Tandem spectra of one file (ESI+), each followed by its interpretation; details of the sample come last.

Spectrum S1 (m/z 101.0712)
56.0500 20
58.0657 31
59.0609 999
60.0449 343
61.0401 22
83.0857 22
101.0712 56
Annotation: Ion formula probably C4H9N2O+. (p = 0.88). tR 366 s.
Peaks:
101.0712 C4H9N2O+ (precursor)
60.0449 C2H6NO+
59.0609 C2H7N2+

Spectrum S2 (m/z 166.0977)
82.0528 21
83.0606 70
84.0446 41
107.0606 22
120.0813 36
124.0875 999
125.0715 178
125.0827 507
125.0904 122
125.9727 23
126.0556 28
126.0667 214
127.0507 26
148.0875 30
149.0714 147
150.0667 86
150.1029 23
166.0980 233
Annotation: C8H12N3O+; most likely C8H11N3O as [M+H]+. No structure assigned. (p = 0.87). tR 366 s.
Chance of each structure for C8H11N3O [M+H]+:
N-(2,5-dimethylpyrimidin-4-yl)acetamide, CC(=O)Nc1nc(C)ncc1C (in silico): 0.09
CC(=O)Nc1cnc(C)nc1C (in silico): 0.04
CC(=O)Nc1nc(C)cnc1C (in silico): 0.04
not listed: 0.83
Peaks:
166.0980 C8H12N3O+ (precursor)
150.0667 C7H8N3O+
149.0714 C8H9N2O+
126.0667 C5H8N3O+
125.0715 C6H9N2O+
124.0875 C6H10N3+
84.0446 C4H6NO+
83.0606 C4H7N2+

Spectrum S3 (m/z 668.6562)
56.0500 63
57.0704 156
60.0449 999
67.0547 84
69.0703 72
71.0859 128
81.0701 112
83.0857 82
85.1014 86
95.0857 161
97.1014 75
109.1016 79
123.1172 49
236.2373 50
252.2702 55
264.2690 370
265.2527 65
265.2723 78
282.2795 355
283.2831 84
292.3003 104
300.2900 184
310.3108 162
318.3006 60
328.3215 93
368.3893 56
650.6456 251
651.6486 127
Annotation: Probably Cer 42:0;O3, C42H85NO4, as [M+H]+. (p = 0.73). tR 368 s.
Peaks:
650.6456 C42H84NO3+
368.3893 C24H50NO+
328.3215 C20H42NO2+
318.3006 C18H40NO3+
310.3108 C20H40NO+
300.2900 C18H38NO2+
292.3003 C20H38N+
282.2795 C18H36NO+
265.2527 C18H33O+
264.2690 C18H34N+
236.2373 C16H30N+
123.1172 C9H15+
109.1016 C8H13+
97.1014 C7H13+
95.0857 C7H11+
85.1014 C6H13+
83.0857 C6H11+
81.0701 C6H9+
71.0859 C5H11+
69.0703 C5H9+
67.0547 C5H7+
60.0449 C2H6NO+
57.0704 C4H9+
56.0500 C3H6N+

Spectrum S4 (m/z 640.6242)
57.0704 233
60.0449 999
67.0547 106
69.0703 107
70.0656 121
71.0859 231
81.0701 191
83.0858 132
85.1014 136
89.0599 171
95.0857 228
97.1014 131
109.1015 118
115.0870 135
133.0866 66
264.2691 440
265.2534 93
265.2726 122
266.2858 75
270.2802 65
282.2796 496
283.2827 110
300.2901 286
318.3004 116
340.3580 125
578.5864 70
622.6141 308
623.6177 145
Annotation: Tentatively the lipid Cer 40:0;O3 (C40H81NO4, [M+H]+). (p = 0.51). tR 369 s.
Peaks:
622.6141 C40H80NO3+
340.3580 C22H46NO+
318.3004 C18H40NO3+
300.2901 C18H38NO2+
282.2796 C18H36NO+
270.2802 C17H36NO+
266.2858 C18H36N+
265.2534 C18H33O+
264.2691 C18H34N+
109.1015 C8H13+
97.1014 C7H13+
95.0857 C7H11+
85.1014 C6H13+
83.0858 C6H11+
81.0701 C6H9+
71.0859 C5H11+
70.0656 C4H8N+
69.0703 C5H9+
67.0547 C5H7+
60.0449 C2H6NO+
57.0704 C4H9+

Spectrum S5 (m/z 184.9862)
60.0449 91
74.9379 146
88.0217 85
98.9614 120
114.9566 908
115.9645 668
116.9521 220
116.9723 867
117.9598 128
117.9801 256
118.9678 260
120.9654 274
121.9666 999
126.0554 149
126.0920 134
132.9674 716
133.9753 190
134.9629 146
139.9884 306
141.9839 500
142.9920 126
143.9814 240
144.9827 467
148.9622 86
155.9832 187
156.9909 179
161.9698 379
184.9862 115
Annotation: Likely inorganic or metal-containing ion. (p = 0.80). tR 371 s.

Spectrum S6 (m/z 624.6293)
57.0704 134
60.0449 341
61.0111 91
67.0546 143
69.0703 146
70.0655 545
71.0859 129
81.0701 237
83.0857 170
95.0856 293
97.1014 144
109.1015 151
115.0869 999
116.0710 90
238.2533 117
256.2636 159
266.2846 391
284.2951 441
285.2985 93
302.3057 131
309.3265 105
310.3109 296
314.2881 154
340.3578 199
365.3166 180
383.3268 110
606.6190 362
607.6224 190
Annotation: Ion formula probably C40H82NO3+. Likely class: Sphingolipids. This scan alone may not settle the call. (p = 0.86). tR 376 s.
Peaks:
606.6190 C40H80NO2+
340.3578 C22H46NO+
310.3109 C20H40NO+
302.3057 C18H40NO2+
284.2951 C18H38NO+
266.2846 C18H36N+
256.2636 C16H34NO+
238.2533 C16H32N+
116.0710 C5H10NO2+
109.1015 C8H13+
97.1014 C7H13+
95.0856 C7H11+
83.0857 C6H11+
81.0701 C6H9+
71.0859 C5H11+
70.0655 C4H8N+
69.0703 C5H9+
67.0546 C5H7+
60.0449 C2H6NO+
57.0704 C4H9+

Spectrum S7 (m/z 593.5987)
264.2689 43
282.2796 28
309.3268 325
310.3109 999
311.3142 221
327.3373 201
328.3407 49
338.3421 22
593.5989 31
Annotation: [M+H]+ of C38H76N2O2; probably CCCCCCCCCCCCCCCCCC(=O)NCCNC(=O)CCCCCCCCCCCCCCCCC or a near isomer. Likely class: Fatty Acyls. (p = 0.75). tR 379 s.
Chance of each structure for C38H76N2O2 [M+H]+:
CCCCCCCCCCCCCCCCCC(=O)NCCNC(=O)CCCCCCCCCCCCCCCCC: 0.75
not listed: 0.25
Peaks:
593.5989 C38H77N2O2+ (precursor)
327.3373 C20H43N2O+
310.3109 C20H40NO+
309.3268 C20H41N2+
264.2689 C18H34N+

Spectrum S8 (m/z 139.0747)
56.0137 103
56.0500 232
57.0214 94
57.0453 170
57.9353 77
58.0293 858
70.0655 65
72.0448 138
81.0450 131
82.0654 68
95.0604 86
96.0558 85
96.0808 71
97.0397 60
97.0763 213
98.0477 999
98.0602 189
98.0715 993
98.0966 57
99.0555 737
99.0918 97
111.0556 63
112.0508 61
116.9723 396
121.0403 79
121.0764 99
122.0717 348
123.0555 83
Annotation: Fragments with one fitting formula: 123.0555 C6H7N2O+, 122.0717 C6H8N3+, 112.0508 C4H6N3O+, 111.0556 C5H7N2O+, 99.0555 C4H7N2O+, 98.0715 C4H8N3+, 98.0602 C5H8NO+, 97.0763 C5H9N2+, 97.0397 C4H5N2O+, 96.0558 C4H6N3+, 95.0604 C5H7N2+, 82.0654 C5H8N+, 81.0450 C4H5N2+, 72.0448 C3H6NO+, 70.0655 C4H8N+. No formula scored well. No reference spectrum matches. tR 379 s.

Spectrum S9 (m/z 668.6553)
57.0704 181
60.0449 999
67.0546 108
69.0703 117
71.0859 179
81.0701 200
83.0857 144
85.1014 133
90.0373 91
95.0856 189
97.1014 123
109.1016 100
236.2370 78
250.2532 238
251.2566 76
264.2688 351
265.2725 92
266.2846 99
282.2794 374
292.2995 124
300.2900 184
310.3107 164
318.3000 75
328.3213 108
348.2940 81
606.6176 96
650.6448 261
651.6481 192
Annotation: Probably Cer 42:0;O3, C42H85NO4, as [M+H]+. (p = 0.71). tR 380 s.
Peaks:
650.6448 C42H84NO3+
328.3213 C20H42NO2+
318.3000 C18H40NO3+
310.3107 C20H40NO+
300.2900 C18H38NO2+
282.2794 C18H36NO+
266.2846 C18H36N+
264.2688 C18H34N+
250.2532 C17H32N+
236.2370 C16H30N+
109.1016 C8H13+
97.1014 C7H13+
95.0856 C7H11+
85.1014 C6H13+
83.0857 C6H11+
81.0701 C6H9+
71.0859 C5H11+
69.0703 C5H9+
67.0546 C5H7+
60.0449 C2H6NO+
57.0704 C4H9+

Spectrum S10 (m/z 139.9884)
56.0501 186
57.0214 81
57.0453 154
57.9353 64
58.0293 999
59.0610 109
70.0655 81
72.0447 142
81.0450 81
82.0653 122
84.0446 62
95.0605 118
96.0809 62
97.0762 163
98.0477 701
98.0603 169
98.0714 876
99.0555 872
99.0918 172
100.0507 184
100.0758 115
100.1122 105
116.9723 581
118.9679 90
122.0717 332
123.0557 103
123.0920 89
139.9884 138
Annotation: No formula scored well. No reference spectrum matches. tR 381 s.

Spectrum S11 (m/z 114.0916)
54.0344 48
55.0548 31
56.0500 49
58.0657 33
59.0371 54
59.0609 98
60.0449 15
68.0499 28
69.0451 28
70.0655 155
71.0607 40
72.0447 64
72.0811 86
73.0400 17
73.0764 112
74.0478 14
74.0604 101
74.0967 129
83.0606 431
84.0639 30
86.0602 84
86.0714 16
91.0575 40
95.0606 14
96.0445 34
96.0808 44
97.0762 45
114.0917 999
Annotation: C6H12NO+; most likely C6H11NO as [M+H]+. No structure assigned. (p = 0.77). tR 381 s.
Chance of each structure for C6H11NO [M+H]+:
Caprolactam, OC1=NCCCCC1: 0.48
3-iminohexan-2-one, CCCC(=N)C(C)=O: 0.06
not listed: 0.46
Peaks:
114.0917 C6H12NO+ (precursor)
96.0808 C6H10N+
86.0602 C4H8NO+
74.0604 C3H8NO+
72.0811 C4H10N+
72.0447 C3H6NO+
70.0655 C4H8N+
68.0499 C4H6N+
58.0657 C3H8N+
56.0500 C3H6N+
55.0548 C4H7+
54.0344 C3H4N+

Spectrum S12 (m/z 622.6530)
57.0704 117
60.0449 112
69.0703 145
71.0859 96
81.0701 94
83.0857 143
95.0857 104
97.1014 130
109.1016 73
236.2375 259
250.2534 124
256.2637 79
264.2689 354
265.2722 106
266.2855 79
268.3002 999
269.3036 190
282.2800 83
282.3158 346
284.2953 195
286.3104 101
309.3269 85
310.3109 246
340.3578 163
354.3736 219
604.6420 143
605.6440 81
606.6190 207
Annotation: Precursor loses H2O to 604.6420. Fragments with one fitting formula: 109.1016 C8H13+, 97.1014 C7H13+, 95.0857 C7H11+, 83.0857 C6H11+, 81.0701 C6H9+, 71.0859 C5H11+, 69.0703 C5H9+, 60.0449 C2H6NO+, 57.0704 C4H9+. No formula scored well. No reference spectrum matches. tR 382 s.

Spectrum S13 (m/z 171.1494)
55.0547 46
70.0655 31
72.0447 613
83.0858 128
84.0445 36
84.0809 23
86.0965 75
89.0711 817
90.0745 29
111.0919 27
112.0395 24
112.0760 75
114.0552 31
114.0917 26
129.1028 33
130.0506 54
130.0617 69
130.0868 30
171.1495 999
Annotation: C9H19N2O+; most likely C9H18N2O as [M+H]+. No structure assigned. (p = 0.88). tR 382 s.
Chance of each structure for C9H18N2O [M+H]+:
3-Cyclohexyl-1,1-dimethylurea, CN(C)C(=O)NC1CCCCC1: 0.27
not listed: 0.73
Peaks:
171.1495 C9H19N2O+ (precursor)
129.1028 C6H13N2O+
112.0760 C6H10NO+
89.0711 C3H9N2O+
86.0965 C5H12N+
84.0445 C4H6NO+
83.0858 C6H11+
72.0447 C3H6NO+
55.0547 C4H7+

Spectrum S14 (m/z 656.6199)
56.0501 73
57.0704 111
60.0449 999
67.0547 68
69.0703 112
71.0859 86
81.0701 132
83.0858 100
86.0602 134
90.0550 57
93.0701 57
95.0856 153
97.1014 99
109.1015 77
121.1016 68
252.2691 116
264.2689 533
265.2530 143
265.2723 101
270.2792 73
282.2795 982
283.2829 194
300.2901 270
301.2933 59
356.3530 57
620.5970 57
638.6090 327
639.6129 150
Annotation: Tentatively the lipid Cer 40:0;O4 (C40H81NO5, [M+H]+). (p = 0.58). tR 383 s.
Peaks:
638.6090 C40H80NO4+
620.5970 C40H78NO3+
356.3530 C22H46NO2+
300.2901 C18H38NO2+
282.2795 C18H36NO+
270.2792 C17H36NO+
265.2530 C18H33O+
264.2689 C18H34N+
252.2691 C17H34N+
121.1016 C9H13+
109.1015 C8H13+
97.1014 C7H13+
95.0856 C7H11+
93.0701 C7H9+
90.0550 C3H8NO2+
86.0602 C4H8NO+
83.0858 C6H11+
81.0701 C6H9+
71.0859 C5H11+
69.0703 C5H9+
67.0547 C5H7+
60.0449 C2H6NO+
57.0704 C4H9+
56.0501 C3H6N+

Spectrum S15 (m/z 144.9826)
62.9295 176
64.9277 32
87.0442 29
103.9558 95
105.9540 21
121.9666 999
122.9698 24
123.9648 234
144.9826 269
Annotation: Likely inorganic or metal-containing ion. (p = 0.80). tR 384 s.

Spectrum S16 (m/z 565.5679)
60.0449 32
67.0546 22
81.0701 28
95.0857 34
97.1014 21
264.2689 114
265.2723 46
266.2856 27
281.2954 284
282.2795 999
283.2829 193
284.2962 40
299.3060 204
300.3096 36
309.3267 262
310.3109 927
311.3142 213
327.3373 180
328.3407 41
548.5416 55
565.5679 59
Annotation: [M+H]+ of C36H72N2O2; probably N-[2-(hexadecanoylamino)ethyl]octadecanamide, CCCCCCCCCCCCCCCCCC(=O)NCCNC(=O)CCCCCCCCCCCCCCC or a near isomer. Likely class: Fatty Acyls. (p = 0.73). tR 385 s.
Chance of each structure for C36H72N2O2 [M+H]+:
N-[2-(hexadecanoylamino)ethyl]octadecanamide, CCCCCCCCCCCCCCCCCC(=O)NCCNC(=O)CCCCCCCCCCCCCCC: 0.73
not listed: 0.27
Peaks:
565.5679 C36H73N2O2+ (precursor)
548.5416 C36H70NO2+
327.3373 C20H43N2O+
310.3109 C20H40NO+
309.3267 C20H41N2+
299.3060 C18H39N2O+
282.2795 C18H36NO+
281.2954 C18H37N2+
264.2689 C18H34N+

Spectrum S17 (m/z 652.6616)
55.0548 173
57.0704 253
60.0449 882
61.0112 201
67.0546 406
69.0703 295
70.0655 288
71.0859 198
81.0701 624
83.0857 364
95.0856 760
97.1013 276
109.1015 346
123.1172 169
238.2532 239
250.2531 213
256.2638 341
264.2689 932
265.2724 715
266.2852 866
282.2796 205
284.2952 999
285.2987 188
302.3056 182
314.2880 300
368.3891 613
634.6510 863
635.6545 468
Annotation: C42H86NO3+; most likely C42H85NO3 as [M+H]+. No structure assigned. Likely class: Sphingolipids. (p = 0.99). tR 386 s.
Peaks:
634.6510 C42H84NO2+
368.3891 C24H50NO+
302.3056 C18H40NO2+
284.2952 C18H38NO+
282.2796 C18H36NO+
266.2852 C18H36N+
264.2689 C18H34N+
256.2638 C16H34NO+
250.2531 C17H32N+
238.2532 C16H32N+
123.1172 C9H15+
109.1015 C8H13+
97.1013 C7H13+
95.0856 C7H11+
83.0857 C6H11+
81.0701 C6H9+
71.0859 C5H11+
70.0655 C4H8N+
69.0703 C5H9+
67.0546 C5H7+
60.0449 C2H6NO+
57.0704 C4H9+
55.0548 C4H7+

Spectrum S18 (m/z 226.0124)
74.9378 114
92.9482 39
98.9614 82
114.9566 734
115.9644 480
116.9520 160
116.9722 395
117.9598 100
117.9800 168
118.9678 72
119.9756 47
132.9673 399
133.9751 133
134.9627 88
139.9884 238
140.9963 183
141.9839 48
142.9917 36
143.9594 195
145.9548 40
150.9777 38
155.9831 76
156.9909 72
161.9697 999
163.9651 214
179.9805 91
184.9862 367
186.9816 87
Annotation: Likely inorganic or metal-containing ion. (p = 0.80). tR 387 s.

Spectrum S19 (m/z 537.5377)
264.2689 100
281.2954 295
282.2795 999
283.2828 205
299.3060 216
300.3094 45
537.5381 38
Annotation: [M+H]+ of C34H68N2O2; a weak lead is N-[2-(hexadecanoylamino)ethyl]hexadecanamide, CCCCCCCCCCCCCCCC(=O)NCCNC(=O)CCCCCCCCCCCCCCC or something close to it. Likely class: Fatty Acyls. (p = 0.68). tR 387 s.
Chance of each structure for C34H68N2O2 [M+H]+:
N-[2-(hexadecanoylamino)ethyl]hexadecanamide, CCCCCCCCCCCCCCCC(=O)NCCNC(=O)CCCCCCCCCCCCCCC: 0.68
not listed: 0.32
Peaks:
537.5381 C34H69N2O2+ (precursor)
299.3060 C18H39N2O+
282.2795 C18H36NO+
281.2954 C18H37N2+
264.2689 C18H34N+

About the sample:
Source: Mus musculus
Acquired on: Q Exactive
Material: feces
Study: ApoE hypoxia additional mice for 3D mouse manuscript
